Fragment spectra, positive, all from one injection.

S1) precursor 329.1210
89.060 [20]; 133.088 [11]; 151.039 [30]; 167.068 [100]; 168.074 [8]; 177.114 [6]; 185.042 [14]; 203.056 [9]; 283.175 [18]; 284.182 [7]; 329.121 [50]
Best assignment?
C13H22NaO8+; most likely C13H22O8 as [M+Na]+. No structure assigned. Confidence 0.89. Retention time: 93 s.
Peaks: 329.121 precursor; 203.056 C8H11O6+; 185.042 C6H10NaO5+; 167.068 C7H12NaO3+; 151.039 C8H7O3+; 89.060 C4H9O2+

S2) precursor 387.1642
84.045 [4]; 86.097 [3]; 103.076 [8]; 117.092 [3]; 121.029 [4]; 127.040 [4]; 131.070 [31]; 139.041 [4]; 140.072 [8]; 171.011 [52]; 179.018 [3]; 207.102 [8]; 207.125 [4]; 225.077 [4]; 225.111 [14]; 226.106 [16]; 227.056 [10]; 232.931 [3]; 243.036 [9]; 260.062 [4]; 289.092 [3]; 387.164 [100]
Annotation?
Losses from the precursor: C6H10O5 to 225.111. By mass alone: 131.070 C6H11O3+, 127.040 C6H7O3+, 86.097 C5H12N+, 84.045 C4H6NO+. No confident formula. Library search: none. Retention time: 93 s.

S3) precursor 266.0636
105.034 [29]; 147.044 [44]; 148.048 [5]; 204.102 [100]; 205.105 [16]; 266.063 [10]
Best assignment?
Tentative composition C10H13NNaO6+. Another ion of the same compound would help confirm this. Much of the strong signal is not assigned to this ion. Retention time: 94 s.

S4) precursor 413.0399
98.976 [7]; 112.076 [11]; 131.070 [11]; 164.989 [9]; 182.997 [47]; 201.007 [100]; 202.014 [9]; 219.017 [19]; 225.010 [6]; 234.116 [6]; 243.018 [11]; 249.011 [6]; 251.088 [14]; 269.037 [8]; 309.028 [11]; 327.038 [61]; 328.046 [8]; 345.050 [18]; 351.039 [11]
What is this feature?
Losses from the precursor: C3H2O3 to 327.038. By mass alone: 131.070 C6H11O3+, 112.076 C6H10NO+. No confident formula. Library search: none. Retention time: 95 s.

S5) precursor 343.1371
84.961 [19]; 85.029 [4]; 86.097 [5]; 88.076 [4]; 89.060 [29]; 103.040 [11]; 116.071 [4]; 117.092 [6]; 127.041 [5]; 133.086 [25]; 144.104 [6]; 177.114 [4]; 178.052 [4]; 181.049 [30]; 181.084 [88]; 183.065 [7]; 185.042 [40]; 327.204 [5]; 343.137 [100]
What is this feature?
Losses from the precursor: C6H10O5 to 181.084. By mass alone: 133.086 C6H13O3+, 103.040 C4H7O3+, 89.060 C4H9O2+, 86.097 C5H12N+. Often a marker: 133.086 (polyethylene glycol unit), 89.060 (polyethylene glycol unit); isomers are possible. No confident formula. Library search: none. Retention time: 95 s.

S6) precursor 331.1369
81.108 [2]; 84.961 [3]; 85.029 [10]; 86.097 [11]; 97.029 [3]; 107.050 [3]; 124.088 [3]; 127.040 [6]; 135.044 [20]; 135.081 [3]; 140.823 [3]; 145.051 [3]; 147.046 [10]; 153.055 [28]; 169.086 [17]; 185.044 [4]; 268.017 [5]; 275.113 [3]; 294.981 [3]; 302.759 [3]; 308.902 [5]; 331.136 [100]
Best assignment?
By mass alone: 153.055 C8H9O3+, 135.081 C9H11O+, 97.029 C5H5O2+, 85.029 C4H5O2+. No confident formula. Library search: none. Retention time: 99 s.

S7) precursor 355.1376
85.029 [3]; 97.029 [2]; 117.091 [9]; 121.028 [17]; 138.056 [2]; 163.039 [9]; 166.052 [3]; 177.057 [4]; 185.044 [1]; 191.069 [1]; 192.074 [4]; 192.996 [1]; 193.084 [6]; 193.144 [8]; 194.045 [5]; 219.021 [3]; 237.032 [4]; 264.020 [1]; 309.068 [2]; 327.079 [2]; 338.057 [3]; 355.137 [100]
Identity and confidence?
Probably not a sample metabolite as such: calcium adduct ion, CaC15H27N2O3S+. Confidence 0.52. Retention time: 101 s.

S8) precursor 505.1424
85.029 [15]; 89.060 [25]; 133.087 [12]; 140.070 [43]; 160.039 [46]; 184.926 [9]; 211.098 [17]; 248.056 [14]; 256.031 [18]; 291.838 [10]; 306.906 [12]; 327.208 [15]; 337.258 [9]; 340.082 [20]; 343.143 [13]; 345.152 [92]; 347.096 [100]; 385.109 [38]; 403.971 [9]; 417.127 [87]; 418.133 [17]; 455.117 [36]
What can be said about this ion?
By mass alone: 133.087 C6H13O3+, 89.060 C4H9O2+, 85.029 C4H5O2+. Often a marker: 89.060 (polyethylene glycol unit); isomers are possible. No confident formula. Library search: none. Retention time: 103 s.

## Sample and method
Organism: Zea mays
Acquired on: Q-Exactive
Preparation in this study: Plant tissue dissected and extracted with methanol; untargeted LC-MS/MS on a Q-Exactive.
Material: corn plant tissue
Treatment: untreated control
Extract: methanol
Title: Corn-Bacillus Interaction V
